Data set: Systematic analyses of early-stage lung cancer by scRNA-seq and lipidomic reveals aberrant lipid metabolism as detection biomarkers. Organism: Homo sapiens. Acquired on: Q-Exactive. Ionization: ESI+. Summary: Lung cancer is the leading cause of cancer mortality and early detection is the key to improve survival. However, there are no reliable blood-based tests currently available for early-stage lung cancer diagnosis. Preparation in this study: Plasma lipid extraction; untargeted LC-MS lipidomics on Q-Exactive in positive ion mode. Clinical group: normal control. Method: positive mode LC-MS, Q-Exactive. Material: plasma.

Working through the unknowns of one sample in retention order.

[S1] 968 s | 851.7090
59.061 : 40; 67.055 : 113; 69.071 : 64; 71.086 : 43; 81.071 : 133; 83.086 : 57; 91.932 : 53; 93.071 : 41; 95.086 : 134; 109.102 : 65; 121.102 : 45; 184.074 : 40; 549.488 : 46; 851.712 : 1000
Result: Small ions: 121.102 C9H13+, 109.102 C8H13+, 95.086 C7H11+, 93.071 C7H9+, 83.086 C6H11+, 81.071 C6H9+, 71.086 C5H11+, 69.071 C5H9+, 67.055 C5H7+, 59.061 C2H7N2+.

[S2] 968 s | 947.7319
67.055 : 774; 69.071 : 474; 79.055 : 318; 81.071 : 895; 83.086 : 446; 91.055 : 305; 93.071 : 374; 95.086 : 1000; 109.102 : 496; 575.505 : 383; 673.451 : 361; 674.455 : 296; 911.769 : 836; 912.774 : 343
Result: Small ions: 109.102 C8H13+, 95.086 C7H11+, 93.071 C7H9+, 91.055 C7H7+, 83.086 C6H11+, 81.071 C6H9+, 79.055 C6H7+, 69.071 C5H9+, 67.055 C5H7+. Often a marker: 91.055 (benzyl or tropylium); isomers are possible.

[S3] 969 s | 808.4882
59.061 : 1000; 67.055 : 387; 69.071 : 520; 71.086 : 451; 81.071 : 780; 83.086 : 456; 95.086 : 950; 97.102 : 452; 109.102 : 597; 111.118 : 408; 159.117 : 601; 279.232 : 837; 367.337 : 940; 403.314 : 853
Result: Small ions: 111.118 C8H15+, 109.102 C8H13+, 97.102 C7H13+, 95.086 C7H11+, 83.086 C6H11+, 81.071 C6H9+, 71.086 C5H11+, 69.071 C5H9+, 67.055 C5H7+, 59.061 C2H7N2+.

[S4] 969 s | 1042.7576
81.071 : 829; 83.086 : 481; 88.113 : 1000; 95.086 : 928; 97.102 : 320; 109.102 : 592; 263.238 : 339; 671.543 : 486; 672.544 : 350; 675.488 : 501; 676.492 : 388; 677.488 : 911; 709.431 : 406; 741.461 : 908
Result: Small ions: 109.102 C8H13+, 97.102 C7H13+, 95.086 C7H11+, 88.113 C5H14N+, 83.086 C6H11+, 81.071 C6H9+.

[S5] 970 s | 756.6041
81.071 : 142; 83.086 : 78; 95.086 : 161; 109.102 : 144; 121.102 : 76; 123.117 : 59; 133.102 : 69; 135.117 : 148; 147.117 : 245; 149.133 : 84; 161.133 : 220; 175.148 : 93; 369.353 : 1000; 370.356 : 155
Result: Small ions: 121.102 C9H13+, 109.102 C8H13+, 95.086 C7H11+, 83.086 C6H11+, 81.071 C6H9+. Ranked ion formulas (unconfirmed): C43H82NO9+ (94% of fragment height).

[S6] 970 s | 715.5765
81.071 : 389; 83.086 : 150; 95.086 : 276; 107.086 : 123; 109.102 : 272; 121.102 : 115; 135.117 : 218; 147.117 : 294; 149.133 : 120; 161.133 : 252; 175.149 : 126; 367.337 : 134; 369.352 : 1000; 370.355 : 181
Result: Tentative composition C47H80KO2+.
Annotated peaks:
- 369.352 = C27H45+
- 367.337 = C27H43+
- 175.149 = C13H19+
- 161.133 = C12H17+
- 149.133 = C11H17+
- 147.117 = C11H15+
- 135.117 = C10H15+
- 121.102 = C9H13+
- 109.102 = C8H13+
- 107.086 = C8H11+
- 95.086 = C7H11+
- 83.086 = C6H11+
- 81.071 = C6H9+

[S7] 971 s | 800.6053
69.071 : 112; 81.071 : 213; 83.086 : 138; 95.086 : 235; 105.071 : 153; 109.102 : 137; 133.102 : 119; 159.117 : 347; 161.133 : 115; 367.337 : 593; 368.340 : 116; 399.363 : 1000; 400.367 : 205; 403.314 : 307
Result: Small ions: 109.102 C8H13+, 105.071 C8H9+, 95.086 C7H11+, 83.086 C6H11+, 81.071 C6H9+, 69.071 C5H9+.

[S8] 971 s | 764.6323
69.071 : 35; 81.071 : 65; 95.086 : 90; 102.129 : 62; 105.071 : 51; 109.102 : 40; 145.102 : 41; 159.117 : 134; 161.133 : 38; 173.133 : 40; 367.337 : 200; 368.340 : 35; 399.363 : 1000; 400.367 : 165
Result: Small ions: 105.071 C8H9+, 102.129 C6H16N+, 95.086 C7H11+, 81.071 C6H9+.

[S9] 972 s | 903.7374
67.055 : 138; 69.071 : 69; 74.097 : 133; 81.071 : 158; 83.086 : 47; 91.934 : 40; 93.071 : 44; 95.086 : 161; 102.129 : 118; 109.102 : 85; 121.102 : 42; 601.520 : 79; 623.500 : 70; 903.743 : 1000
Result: Tentative composition C57H100NaO6+.
Annotated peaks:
- 903.743 = C57H100NaO6+ (precursor)
- 623.500 = C39H68NaO4+
- 121.102 = C9H13+
- 109.102 = C8H13+
- 95.086 = C7H11+
- 93.071 = C7H9+
- 83.086 = C6H11+
- 81.071 = C6H9+
- 69.071 = C5H9+
- 67.055 = C5H7+

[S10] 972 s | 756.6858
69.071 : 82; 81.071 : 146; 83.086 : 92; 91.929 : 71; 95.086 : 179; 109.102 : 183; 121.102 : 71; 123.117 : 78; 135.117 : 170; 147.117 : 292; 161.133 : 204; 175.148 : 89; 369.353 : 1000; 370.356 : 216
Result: Ranked ion formulas (unconfirmed): C49H90NO4+ (90% of fragment height). If right, neutral C49H86O4, [M+NH4]+. Assuming C49H90NO4+: assigned ions: 369.353 C27H45+, 175.148 C13H19+, 161.133 C12H17+, 147.117 C11H15+, 135.117 C10H15+, 123.117 C9H15+, 121.102 C9H13+, 109.102 C8H13+, 95.086 C7H11+, 83.086 C6H11+, 81.071 C6H9+, 69.071 C5H9+.

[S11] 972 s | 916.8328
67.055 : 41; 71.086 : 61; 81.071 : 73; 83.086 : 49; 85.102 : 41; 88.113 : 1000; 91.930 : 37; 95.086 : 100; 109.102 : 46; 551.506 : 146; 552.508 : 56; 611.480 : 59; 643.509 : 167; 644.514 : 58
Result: Small ions: 95.086 C7H11+, 88.113 C5H14N+, 81.071 C6H9+, 71.086 C5H11+.

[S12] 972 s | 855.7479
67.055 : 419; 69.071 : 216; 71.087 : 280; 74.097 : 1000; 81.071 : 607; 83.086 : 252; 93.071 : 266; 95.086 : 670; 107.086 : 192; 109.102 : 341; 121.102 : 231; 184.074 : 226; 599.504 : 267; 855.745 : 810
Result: Small ions: 121.102 C9H13+, 109.102 C8H13+, 107.086 C8H11+, 95.086 C7H11+, 93.071 C7H9+, 83.086 C6H11+, 81.071 C6H9+, 74.097 C4H12N+, 71.087 C5H11+, 69.071 C5H9+, 67.055 C5H7+.

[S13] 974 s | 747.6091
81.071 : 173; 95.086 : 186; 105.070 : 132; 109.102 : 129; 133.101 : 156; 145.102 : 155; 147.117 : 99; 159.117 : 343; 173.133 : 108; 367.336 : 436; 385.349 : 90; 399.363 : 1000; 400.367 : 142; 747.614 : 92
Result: Small ions: 109.102 C8H13+, 105.070 C8H9+, 95.086 C7H11+, 81.071 C6H9+. Ranked ion formulas (unconfirmed): C53H79O2+ (95% of fragment height); C41H83N2O9+ (100% of fragment height).

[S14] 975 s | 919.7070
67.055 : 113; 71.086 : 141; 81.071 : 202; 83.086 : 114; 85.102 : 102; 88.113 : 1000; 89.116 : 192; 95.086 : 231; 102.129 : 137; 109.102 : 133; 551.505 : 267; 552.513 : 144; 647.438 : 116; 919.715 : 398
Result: Small ions: 109.102 C8H13+, 102.129 C6H16N+, 95.086 C7H11+, 88.113 C5H14N+, 85.102 C6H13+, 83.086 C6H11+, 81.071 C6H9+, 71.086 C5H11+, 67.055 C5H7+.

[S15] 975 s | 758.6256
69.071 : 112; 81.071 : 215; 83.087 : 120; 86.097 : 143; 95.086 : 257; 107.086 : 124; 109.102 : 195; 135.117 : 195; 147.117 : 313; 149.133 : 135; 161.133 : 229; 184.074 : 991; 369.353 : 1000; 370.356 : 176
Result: Small ions: 109.102 C8H13+, 107.086 C8H11+, 95.086 C7H11+, 86.097 C5H12N+, 83.087 C6H11+, 81.071 C6H9+, 69.071 C5H9+.

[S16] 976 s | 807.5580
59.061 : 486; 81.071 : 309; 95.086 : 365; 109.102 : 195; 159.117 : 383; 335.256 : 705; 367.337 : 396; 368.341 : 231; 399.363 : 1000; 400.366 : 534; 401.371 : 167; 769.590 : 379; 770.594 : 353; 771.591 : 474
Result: Small ions: 109.102 C8H13+, 95.086 C7H11+, 81.071 C6H9+, 59.061 C2H7N2+.

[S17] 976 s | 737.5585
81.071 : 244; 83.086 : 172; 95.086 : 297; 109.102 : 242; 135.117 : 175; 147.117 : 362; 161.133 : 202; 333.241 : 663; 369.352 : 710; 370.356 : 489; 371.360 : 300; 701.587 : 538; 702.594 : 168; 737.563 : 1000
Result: Precursor loses HCl to 701.587. Small ions: 109.102 C8H13+, 95.086 C7H11+, 83.086 C6H11+, 81.071 C6H9+.

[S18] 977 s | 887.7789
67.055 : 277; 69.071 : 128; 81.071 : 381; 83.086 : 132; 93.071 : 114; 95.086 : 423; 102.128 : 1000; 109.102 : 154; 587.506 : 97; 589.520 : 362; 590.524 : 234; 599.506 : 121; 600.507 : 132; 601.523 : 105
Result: Tentative composition C55H103N2O6+. This ion alone may not settle the call.
Annotated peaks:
- 600.507 = C38H66NO4+
- 109.102 = C8H13+
- 102.128 = C6H16N+
- 95.086 = C7H11+
- 93.071 = C7H9+
- 83.086 = C6H11+
- 81.071 = C6H9+
- 69.071 = C5H9+
- 67.055 = C5H7+

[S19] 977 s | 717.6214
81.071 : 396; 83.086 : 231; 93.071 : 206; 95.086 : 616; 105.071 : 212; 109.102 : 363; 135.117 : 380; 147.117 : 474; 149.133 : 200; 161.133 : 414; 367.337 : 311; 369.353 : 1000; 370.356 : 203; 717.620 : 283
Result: Small ions: 109.102 C8H13+, 105.071 C8H9+, 95.086 C7H11+, 93.071 C7H9+, 83.086 C6H11+, 81.071 C6H9+. Ranked ion formulas (unconfirmed): C49H81O3+ (96% of fragment height).

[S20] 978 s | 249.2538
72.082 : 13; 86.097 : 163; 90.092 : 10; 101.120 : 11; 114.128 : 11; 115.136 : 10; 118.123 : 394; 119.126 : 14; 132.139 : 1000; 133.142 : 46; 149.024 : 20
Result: Small ions: 132.139 C7H18NO+, 118.123 C6H16NO+.

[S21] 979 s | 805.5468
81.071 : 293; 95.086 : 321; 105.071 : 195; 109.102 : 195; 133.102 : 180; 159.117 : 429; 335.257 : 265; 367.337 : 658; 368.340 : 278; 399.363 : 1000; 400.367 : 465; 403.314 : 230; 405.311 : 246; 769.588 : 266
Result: Small ions: 109.102 C8H13+, 105.071 C8H9+, 95.086 C7H11+, 81.071 C6H9+.

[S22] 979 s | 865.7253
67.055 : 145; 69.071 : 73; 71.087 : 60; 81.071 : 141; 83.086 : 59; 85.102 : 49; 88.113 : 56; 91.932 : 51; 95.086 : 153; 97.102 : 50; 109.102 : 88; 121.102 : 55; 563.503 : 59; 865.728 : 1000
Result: C54H98NaO6+; most likely C54H98O6 as [M+Na]+. No structure assigned. Likely class: Glycerolipids.
Annotated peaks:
- 865.728 = C54H98NaO6+ (precursor)
- 121.102 = C9H13+
- 109.102 = C8H13+
- 97.102 = C7H13+
- 95.086 = C7H11+
- 85.102 = C6H13+
- 83.086 = C6H11+
- 81.071 = C6H9+
- 71.087 = C5H11+
- 69.071 = C5H9+
- 67.055 = C5H7+

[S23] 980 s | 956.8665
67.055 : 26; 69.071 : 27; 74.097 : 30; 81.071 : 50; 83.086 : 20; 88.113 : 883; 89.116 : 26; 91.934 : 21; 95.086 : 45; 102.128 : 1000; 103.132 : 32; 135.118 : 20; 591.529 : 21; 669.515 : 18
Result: Tentative composition C61H114NO6+. This scan alone may not settle the call.
Annotated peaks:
- 95.086 = C7H11+
- 81.071 = C6H9+

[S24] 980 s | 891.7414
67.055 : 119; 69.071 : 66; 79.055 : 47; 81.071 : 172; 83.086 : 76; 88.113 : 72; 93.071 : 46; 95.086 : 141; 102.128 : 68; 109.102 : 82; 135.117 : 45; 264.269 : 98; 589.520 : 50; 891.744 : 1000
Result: Tentative composition C56H100NaO6+.
Annotated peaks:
- 891.744 = C56H100NaO6+ (precursor)
- 135.117 = C10H15+
- 109.102 = C8H13+
- 95.086 = C7H11+
- 93.071 = C7H9+
- 83.086 = C6H11+
- 81.071 = C6H9+
- 79.055 = C6H7+
- 69.071 = C5H9+
- 67.055 = C5H7+

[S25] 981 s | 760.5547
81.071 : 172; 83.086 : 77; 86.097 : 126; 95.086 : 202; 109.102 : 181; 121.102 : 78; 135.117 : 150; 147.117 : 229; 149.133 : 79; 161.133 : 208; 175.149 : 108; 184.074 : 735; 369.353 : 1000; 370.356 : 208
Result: Small ions: 109.102 C8H13+, 95.086 C7H11+, 86.097 C5H12N+, 83.086 C6H11+, 81.071 C6H9+.

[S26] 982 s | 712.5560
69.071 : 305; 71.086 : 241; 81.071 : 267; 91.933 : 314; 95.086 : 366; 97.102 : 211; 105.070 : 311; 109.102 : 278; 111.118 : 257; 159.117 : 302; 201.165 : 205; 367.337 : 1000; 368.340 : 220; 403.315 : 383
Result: Small ions: 111.118 C8H15+, 109.102 C8H13+, 105.070 C8H9+, 97.102 C7H13+, 95.086 C7H11+, 81.071 C6H9+, 71.086 C5H11+, 69.071 C5H9+.

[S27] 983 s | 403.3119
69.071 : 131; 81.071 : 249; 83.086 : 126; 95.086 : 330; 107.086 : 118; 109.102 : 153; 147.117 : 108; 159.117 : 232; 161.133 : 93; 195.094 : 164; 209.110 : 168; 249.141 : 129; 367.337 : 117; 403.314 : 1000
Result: Precursor loses HCl to 367.337. Small ions: 109.102 C8H13+, 107.086 C8H11+, 95.086 C7H11+, 83.086 C6H11+, 81.071 C6H9+, 69.071 C5H9+. Ranked ion formulas (unconfirmed): C28H39N2+ (95% of fragment height).

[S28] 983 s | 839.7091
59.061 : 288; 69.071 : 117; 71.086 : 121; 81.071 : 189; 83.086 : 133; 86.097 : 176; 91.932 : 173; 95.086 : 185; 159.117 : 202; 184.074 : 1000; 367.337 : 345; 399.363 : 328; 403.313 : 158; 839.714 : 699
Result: C49H96N2O6P+; most likely C49H95N2O6P as [M+H]+. No structure assigned. This scan alone may not settle the call.
Annotated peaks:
- 839.714 = C49H96N2O6P+ (precursor)
- 159.117 = C12H15+
- 95.086 = C7H11+
- 86.097 = C5H12N+
- 83.086 = C6H11+
- 81.071 = C6H9+
- 71.086 = C5H11+
- 69.071 = C5H9+
- 59.061 = C2H7N2+

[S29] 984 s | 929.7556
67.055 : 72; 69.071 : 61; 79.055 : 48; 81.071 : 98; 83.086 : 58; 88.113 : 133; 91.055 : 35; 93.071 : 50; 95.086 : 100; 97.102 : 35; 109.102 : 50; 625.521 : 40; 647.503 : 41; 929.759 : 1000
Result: Ion formula C59H102NaO6+; adduct and structure open. Likely class: Glycerolipids.
Annotated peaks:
- 929.759 = C59H102NaO6+ (precursor)
- 109.102 = C8H13+
- 97.102 = C7H13+
- 95.086 = C7H11+
- 93.071 = C7H9+
- 91.055 = C7H7+
- 83.086 = C6H11+
- 81.071 = C6H9+
- 79.055 = C6H7+
- 69.071 = C5H9+
- 67.055 = C5H7+
